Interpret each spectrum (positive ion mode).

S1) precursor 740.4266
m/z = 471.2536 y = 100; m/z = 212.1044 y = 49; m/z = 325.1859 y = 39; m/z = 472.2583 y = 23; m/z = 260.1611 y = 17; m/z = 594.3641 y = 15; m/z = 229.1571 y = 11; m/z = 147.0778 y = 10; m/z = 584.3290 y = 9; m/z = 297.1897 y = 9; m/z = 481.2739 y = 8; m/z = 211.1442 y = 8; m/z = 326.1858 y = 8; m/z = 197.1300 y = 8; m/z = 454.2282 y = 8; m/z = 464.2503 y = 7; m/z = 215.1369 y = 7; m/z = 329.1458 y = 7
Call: C33H58N9O10+; most likely C33H57N9O10 as [M+H]+. No structure assigned. (p = 0.83). It comes off at 3.7 min.

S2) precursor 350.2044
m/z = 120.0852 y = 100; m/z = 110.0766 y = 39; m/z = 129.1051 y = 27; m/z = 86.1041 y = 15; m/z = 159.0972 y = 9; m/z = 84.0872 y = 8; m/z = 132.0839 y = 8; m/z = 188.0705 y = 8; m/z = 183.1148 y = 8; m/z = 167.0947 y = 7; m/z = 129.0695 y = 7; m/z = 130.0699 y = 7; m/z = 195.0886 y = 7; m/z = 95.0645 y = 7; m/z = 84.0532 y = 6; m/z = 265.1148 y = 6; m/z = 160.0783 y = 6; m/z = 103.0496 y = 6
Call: Best ion formula, uncertain: C18H28N3O4+. A better scan would help confirm this. Some main peaks are unassigned, so the spectrum may be mixed. It comes off at 3.7 min.

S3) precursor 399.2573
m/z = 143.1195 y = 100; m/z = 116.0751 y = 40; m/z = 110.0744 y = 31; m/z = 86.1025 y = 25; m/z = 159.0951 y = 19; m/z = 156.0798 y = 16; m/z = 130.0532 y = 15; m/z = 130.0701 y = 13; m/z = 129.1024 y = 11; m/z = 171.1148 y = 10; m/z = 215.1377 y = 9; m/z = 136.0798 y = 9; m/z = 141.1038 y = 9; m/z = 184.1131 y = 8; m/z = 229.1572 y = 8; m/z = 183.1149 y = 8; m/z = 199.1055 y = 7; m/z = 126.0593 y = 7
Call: Composition C19H35N4O5+; not identified further. A better scan would help confirm this. Some main peaks are unassigned, so the spectrum may be mixed. It comes off at 3.7 min.

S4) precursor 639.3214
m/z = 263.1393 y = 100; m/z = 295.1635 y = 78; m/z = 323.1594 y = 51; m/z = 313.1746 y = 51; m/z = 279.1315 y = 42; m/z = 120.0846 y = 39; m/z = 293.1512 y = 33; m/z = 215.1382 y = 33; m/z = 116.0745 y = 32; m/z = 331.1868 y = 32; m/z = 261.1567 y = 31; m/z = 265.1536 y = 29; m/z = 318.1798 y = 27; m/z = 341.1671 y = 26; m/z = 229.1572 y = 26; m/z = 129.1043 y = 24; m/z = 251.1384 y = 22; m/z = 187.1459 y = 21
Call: Fragments: 331.1868 C15H27N2O6+, 323.1594 C16H23N2O5+, 293.1512 C15H21N2O4+, 279.1315 C9H19N4O6+, 263.1393 C14H19N2O3+, 215.1382 C10H19N2O3+. Best ion formula, uncertain: C30H47N4O11+. (p = 0.64). It comes off at 3.7 min.
Structure candidates for C30H46N4O11 [M+H]+, most likely first: 0.14 CC(C)CC(NC(=O)C(NCC(=O)C(O)C(O)C(O)CO)C(C)O)C(=O)NC(Cc1ccccc1)C(=O)N1CCCC1C(=O)O (in silico); 0.86 none of these

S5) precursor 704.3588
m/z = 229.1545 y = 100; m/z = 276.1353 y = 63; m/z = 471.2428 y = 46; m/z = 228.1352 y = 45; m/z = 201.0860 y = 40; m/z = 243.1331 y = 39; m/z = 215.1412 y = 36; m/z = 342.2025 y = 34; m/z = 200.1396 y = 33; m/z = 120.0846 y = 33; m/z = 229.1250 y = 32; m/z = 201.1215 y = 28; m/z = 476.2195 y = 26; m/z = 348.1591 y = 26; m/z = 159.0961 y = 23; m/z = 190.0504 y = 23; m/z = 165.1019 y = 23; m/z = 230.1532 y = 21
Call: Best ion formula, uncertain: C33H50N7O10+. (p = 0.52). It comes off at 3.7 min.

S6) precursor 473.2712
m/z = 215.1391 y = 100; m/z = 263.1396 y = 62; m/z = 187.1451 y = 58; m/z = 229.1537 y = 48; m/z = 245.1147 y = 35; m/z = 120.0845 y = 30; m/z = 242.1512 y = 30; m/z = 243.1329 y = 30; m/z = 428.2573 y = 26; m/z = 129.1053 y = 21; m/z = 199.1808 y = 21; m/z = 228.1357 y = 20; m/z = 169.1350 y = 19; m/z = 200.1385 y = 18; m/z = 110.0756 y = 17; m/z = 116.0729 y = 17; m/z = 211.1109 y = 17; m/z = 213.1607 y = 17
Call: Best ion formula, uncertain: C25H37N4O5+. A better scan would help confirm this. (p = 0.71). It comes off at 3.8 min.

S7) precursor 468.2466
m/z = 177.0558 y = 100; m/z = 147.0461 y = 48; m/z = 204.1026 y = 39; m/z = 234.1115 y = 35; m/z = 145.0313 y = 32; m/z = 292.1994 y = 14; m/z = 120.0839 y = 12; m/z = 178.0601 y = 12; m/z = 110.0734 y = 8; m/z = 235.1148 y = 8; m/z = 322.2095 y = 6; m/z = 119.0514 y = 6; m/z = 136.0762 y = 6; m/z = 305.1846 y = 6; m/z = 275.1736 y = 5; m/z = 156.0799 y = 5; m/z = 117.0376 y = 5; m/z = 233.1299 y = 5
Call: Composition C26H34N3O5+; not identified further. A better scan would help confirm this. It comes off at 3.8 min.

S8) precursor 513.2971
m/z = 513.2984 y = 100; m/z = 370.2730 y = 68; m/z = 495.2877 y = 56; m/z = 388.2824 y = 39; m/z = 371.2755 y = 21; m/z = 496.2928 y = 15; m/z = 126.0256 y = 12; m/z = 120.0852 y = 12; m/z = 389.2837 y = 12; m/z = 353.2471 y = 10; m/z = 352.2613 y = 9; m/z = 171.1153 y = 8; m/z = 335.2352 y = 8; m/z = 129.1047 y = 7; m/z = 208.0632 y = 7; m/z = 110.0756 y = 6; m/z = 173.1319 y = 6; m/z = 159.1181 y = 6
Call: Losses from the precursor: H2O to 495.2877. Fragment formulas: 495.2877 C26H43N2O5S+, 173.1319 C13H17+, 159.1181 C12H15+, 120.0852 C5H14NS+. Best ion formula, uncertain: C26H45N2O6S+. (p = 0.65). It comes off at 3.8 min.

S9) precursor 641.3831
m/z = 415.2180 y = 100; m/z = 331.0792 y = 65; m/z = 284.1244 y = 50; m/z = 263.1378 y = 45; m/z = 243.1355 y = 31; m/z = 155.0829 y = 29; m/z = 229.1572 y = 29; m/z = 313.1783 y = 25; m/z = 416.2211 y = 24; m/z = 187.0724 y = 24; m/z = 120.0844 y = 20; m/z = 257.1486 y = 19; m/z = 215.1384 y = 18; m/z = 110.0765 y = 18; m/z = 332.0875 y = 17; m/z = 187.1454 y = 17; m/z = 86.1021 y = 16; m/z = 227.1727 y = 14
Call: C30H53N6O9+; most likely C30H52N6O9 as [M+H]+. No structure assigned. A better scan would help confirm this. (p = 0.81). It comes off at 3.8 min.

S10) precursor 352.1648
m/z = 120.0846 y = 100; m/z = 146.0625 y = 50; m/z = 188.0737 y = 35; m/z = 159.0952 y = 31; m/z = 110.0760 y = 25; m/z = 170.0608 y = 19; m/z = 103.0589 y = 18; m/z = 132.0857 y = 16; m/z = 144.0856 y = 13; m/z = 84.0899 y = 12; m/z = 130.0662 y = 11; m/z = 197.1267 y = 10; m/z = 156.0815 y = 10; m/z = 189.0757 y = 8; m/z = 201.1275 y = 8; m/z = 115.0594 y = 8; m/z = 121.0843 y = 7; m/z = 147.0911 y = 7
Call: Composition C20H22N3O3+; not identified further. A better scan would help confirm this. Some main peaks are unassigned, so the spectrum may be mixed. It comes off at 3.8 min.

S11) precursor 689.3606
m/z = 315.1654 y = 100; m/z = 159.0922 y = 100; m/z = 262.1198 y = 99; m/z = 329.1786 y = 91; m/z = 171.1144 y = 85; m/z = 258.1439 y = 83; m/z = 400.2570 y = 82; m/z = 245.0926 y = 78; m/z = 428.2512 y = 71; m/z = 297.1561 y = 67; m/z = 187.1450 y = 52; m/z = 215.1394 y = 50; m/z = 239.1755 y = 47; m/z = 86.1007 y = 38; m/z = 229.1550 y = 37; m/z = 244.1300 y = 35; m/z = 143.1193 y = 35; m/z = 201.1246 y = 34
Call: Fragments with one fitting formula: 159.0922 C10H11N2+. Often a marker: 159.0922 (tryptophan immonium); isomers are possible. No confident formula. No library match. It comes off at 3.9 min.

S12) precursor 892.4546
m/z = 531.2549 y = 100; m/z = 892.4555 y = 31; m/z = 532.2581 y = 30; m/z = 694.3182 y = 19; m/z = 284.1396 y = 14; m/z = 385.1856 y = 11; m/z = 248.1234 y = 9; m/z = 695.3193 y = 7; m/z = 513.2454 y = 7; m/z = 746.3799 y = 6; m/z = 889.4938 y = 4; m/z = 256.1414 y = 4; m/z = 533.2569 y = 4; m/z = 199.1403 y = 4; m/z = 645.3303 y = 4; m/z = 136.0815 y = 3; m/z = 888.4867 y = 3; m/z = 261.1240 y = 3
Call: Likely CC(C)C(N)C(=O)NC(C(=O)NC(Cc1ccc(O)cc1)C(=O)N1CCCC1C(=O)NC(Cc1c[nH]c2ccccc12)C(=O)NC(C(=O)NC(CCC(N)=O)C(=O)O)C(C)O)C(C)C or a close isomer (C44H61N9O11, [M+H]+). Likely class: Polypeptides. (p = 0.75). It comes off at 3.9 min.
Structure candidates for C44H61N9O11 [M+H]+, most likely first: 0.75 CC(C)C(N)C(=O)NC(C(=O)NC(Cc1ccc(O)cc1)C(=O)N1CCCC1C(=O)NC(Cc1c[nH]c2ccccc12)C(=O)NC(C(=O)NC(CCC(N)=O)C(=O)O)C(C)O)C(C)C; 0.25 none of these

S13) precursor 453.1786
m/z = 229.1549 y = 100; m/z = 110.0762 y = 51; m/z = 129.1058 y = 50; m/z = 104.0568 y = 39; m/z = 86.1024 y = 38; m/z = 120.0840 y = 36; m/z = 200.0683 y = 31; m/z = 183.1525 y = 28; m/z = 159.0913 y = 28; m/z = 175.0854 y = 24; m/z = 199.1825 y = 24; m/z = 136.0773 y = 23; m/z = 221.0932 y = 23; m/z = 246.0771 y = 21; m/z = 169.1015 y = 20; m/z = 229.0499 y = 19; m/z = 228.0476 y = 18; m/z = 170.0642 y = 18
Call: C20H29N4O6S+; most likely C20H28N4O6S as [M+H]+. No structure assigned. A better scan would help confirm this. (p = 0.87). It comes off at 3.9 min.
Structure candidates for C20H28N4O6S [M+H]+, most likely first: 0.19 CSCCC(NC(C)=O)C(=O)NC(CC(N)=O)C(=O)NC(Cc1ccccc1)C(=O)O (in silico); 0.81 none of these

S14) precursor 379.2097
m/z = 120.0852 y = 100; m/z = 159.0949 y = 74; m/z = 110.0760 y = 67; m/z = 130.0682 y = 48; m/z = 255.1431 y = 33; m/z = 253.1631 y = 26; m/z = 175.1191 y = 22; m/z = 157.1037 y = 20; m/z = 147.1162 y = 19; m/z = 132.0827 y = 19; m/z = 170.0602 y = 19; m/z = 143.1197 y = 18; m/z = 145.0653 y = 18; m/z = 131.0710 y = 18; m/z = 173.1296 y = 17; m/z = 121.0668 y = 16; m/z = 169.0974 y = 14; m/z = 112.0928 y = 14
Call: Best ion formula, uncertain: C21H31O6+. A better scan would help confirm this. Some main peaks are unassigned, so the spectrum may be mixed. It comes off at 3.9 min.

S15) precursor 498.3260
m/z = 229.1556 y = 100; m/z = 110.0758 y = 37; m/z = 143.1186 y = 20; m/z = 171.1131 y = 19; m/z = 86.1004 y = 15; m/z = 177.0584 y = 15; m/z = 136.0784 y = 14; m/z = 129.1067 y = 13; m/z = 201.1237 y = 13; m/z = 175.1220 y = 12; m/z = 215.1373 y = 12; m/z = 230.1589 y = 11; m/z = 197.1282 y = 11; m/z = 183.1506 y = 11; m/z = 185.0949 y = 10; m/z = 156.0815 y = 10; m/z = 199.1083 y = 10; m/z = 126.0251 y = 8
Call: Best ion formula, uncertain: C24H44N5O6+. A better scan would help confirm this. (p = 0.70). It comes off at 3.9 min.

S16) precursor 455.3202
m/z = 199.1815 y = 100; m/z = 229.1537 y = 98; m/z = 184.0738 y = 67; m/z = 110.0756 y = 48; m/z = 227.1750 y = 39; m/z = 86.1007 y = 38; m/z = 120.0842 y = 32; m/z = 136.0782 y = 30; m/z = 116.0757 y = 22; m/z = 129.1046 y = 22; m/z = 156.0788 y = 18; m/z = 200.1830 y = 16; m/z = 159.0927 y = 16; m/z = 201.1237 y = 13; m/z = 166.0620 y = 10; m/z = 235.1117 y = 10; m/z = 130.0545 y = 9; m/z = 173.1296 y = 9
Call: No confident formula. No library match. It comes off at 3.9 min.

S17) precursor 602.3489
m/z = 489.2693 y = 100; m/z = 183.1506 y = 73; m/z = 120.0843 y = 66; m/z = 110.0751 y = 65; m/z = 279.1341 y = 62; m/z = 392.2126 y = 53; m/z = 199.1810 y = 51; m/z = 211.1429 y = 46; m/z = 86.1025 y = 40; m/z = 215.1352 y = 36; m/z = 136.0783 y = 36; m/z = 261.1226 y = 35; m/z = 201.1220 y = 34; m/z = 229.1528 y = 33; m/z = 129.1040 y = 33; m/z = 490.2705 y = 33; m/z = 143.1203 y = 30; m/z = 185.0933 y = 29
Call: No confident formula. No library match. It comes off at 4.0 min.

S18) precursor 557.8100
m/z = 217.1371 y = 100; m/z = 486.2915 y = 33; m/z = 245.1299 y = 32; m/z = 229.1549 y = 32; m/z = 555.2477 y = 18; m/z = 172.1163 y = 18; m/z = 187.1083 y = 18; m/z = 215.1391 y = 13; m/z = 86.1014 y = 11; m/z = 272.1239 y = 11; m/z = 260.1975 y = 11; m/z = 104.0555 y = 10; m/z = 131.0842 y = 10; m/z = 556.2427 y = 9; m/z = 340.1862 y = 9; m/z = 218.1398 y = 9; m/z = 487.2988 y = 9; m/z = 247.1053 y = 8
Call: No confident formula. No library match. It comes off at 4.0 min.

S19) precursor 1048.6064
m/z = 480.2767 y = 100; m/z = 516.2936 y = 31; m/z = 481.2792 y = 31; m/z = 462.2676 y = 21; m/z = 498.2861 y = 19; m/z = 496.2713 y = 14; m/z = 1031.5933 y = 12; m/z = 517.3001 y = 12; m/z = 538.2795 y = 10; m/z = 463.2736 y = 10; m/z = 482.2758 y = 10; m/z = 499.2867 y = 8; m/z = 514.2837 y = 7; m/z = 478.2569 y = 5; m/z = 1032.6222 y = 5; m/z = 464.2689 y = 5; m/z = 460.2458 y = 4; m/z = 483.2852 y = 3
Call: Best ion formula, uncertain: C52H94N3O14S2+. This ion alone may not settle the call. (p = 0.89). It comes off at 4.1 min.

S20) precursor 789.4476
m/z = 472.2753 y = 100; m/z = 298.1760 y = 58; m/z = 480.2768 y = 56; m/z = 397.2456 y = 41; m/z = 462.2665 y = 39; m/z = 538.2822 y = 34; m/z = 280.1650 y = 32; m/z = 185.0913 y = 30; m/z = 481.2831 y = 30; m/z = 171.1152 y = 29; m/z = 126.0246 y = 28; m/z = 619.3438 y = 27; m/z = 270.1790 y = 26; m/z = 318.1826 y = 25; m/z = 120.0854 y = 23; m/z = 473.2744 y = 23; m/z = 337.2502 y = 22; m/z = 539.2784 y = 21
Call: C38H61N8O10+; most likely C38H60N8O10 as [M+H]+. No structure assigned. A better scan would help confirm this. (p = 0.84). It comes off at 4.2 min.

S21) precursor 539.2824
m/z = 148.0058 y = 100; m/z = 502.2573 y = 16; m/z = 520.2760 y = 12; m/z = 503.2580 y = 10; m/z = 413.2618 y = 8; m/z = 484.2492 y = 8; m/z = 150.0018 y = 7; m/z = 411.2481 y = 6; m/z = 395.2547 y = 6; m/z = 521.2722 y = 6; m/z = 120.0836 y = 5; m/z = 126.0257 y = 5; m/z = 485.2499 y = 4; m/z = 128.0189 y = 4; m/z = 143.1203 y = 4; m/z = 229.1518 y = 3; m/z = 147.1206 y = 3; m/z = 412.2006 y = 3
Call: Best ion formula, uncertain: C26H45NNaO7S+. The selected precursor is its M+1 isotope peak. (p = 0.84). It comes off at 4.3 min.

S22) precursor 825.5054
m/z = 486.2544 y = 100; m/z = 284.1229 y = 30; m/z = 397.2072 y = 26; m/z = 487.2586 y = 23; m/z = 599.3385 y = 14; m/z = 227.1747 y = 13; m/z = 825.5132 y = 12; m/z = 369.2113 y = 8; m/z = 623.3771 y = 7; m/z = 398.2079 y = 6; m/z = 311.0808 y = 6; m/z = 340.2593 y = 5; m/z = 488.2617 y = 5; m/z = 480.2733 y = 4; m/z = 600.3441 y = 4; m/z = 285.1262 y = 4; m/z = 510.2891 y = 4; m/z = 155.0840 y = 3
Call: Best ion formula, uncertain: C39H69N8O11+. (p = 0.76). It comes off at 4.3 min.

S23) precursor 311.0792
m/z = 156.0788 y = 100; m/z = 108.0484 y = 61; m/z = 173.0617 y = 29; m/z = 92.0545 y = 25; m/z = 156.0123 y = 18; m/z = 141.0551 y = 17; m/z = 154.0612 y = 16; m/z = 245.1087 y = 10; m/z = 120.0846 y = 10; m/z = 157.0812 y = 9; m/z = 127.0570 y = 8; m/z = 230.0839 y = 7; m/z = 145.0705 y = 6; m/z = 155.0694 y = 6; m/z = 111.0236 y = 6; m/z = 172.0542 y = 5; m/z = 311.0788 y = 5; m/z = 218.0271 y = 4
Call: Fragment formulas: 156.0123 C6H6NO2S+, 141.0551 C7H9O3+, 108.0484 C3H10NOS+. [M+H]+ of C12H14N4O4S, probably Sulfadimethoxine, COc1cc(NS(=O)(=O)c2ccc(N)cc2)nc(OC)n1. (p = 0.78). It comes off at 4.3 min.
Structure candidates for C12H14N4O4S [M+H]+, most likely first: 0.78 Sulfadimethoxine, COc1cc(NS(=O)(=O)c2ccc(N)cc2)nc(OC)n1; 0.08 Sulfadoxine, COc1ncnc(NS(=O)(=O)c2ccc(N)cc2)c1OC; 0.07 sulphamoprine, COc1cc(OC)nc(NS(=O)(=O)c2ccc(N)cc2)n1; 0.07 none of these

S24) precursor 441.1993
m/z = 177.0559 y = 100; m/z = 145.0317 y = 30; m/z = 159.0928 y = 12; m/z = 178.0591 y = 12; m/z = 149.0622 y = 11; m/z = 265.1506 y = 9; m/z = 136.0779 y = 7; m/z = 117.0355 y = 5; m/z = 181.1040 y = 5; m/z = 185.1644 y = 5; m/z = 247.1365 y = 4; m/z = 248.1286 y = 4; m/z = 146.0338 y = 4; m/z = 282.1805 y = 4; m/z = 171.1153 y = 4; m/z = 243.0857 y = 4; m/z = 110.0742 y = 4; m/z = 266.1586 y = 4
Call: Fragments: 248.1286 C14H18NO3+, 185.1644 C10H21N2O+, 177.0559 C10H9O3+, 159.0928 C10H11N2+. [M+H]+ of C24H28N2O6, probably Diferuloyl putrescine, COc1cc(C=CC(=O)NCCCCNC(=O)C=Cc2ccc(O)c(OC)c2)ccc1O. (p = 0.78). It comes off at 4.3 min.
Structure candidates for C24H28N2O6 [M+H]+, most likely first: 0.78 Diferuloyl putrescine, COc1cc(C=CC(=O)NCCCCNC(=O)C=Cc2ccc(O)c(OC)c2)ccc1O; 0.22 none of these

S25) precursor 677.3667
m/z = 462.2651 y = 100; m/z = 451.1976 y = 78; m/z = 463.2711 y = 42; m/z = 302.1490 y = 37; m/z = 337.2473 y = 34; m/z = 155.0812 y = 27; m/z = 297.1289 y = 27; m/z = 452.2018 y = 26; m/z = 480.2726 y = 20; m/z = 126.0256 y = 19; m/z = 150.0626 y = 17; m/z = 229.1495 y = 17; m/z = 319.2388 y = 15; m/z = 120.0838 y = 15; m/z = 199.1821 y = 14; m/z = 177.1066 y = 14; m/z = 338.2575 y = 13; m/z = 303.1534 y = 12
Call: C33H53N6O7S+; most likely C33H52N6O7S as [M+H]+. No structure assigned. A better scan would help confirm this. (p = 0.85). It comes off at 4.3 min.

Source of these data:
Species: Mus musculus
Mass spectrometer: maXis 4G
Study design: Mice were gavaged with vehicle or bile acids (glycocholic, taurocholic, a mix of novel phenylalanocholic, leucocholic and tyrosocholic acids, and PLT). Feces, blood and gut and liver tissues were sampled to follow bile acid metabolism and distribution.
Treatment: glycocholic acid gavage
Material: jejunum
Extract: methanol-water (7:3)
Data set: Bile acids gavage experiment
